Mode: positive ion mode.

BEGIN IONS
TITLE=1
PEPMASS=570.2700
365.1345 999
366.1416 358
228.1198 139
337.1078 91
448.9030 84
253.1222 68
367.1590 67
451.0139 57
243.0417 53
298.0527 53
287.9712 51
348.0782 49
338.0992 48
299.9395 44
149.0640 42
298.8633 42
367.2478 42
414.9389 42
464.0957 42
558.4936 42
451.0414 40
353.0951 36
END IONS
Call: Ranked ion formulas (unconfirmed): C26H45NNaO9S+, score 0.08. RT = 53 s

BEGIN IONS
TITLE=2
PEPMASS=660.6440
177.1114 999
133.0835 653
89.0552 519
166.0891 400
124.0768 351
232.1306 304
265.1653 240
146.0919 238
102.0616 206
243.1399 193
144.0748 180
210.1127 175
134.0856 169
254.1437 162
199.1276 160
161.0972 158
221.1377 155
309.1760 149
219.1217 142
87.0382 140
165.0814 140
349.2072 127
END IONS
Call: By mass alone: 144.0748 C5H10N3O2+, 124.0768 C7H10NO+. RT = 200 s

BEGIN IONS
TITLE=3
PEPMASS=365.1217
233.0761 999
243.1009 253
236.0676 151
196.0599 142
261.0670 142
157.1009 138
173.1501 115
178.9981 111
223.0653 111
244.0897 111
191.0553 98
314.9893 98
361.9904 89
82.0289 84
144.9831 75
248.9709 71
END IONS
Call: Losses from the precursor: C5H8O4 to 233.0761. By mass alone: 157.1009 C12H13+, 82.0289 C4H4NO+. RT = 64 s

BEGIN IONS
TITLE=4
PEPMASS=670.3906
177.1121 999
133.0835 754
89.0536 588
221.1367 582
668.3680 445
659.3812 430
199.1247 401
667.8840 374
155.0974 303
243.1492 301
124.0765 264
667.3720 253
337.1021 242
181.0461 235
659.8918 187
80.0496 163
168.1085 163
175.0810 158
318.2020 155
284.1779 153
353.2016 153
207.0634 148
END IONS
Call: By mass alone: 124.0765 C7H10NO+, 80.0496 C5H6N+. RT = 184 s

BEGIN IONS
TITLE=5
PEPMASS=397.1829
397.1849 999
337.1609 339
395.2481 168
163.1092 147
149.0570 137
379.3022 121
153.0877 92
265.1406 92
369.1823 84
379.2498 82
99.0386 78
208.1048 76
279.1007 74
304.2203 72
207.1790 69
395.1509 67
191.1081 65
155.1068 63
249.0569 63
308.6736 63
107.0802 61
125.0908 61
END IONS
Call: Best ion formula, uncertain: C18H30NaO8+. Confidence 0.59. RT = 238 s.
Fragment ions: m/z 397.1849 precursor; m/z 337.1609 C16H26NaO6+ loss of C2H4O2; m/z 265.1406 C13H22NaO4+ loss of C5H8O4; m/z 163.1092 C9H16NaO+; m/z 155.1068 C9H15O2+; m/z 153.0877 C7H14NaO2+; m/z 149.0570 C7H10NaO2+

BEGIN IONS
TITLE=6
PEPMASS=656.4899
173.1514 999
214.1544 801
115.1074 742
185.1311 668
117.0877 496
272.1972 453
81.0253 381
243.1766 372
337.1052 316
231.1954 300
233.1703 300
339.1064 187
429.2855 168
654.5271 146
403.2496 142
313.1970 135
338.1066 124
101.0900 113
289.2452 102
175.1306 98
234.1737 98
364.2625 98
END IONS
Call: Unassigned. RT = 399 s

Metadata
Organism: Homo sapiens
Instrument: maXis
Run details: clinical group: healthy; material: skin
Study: DrugMetabolism
Tags: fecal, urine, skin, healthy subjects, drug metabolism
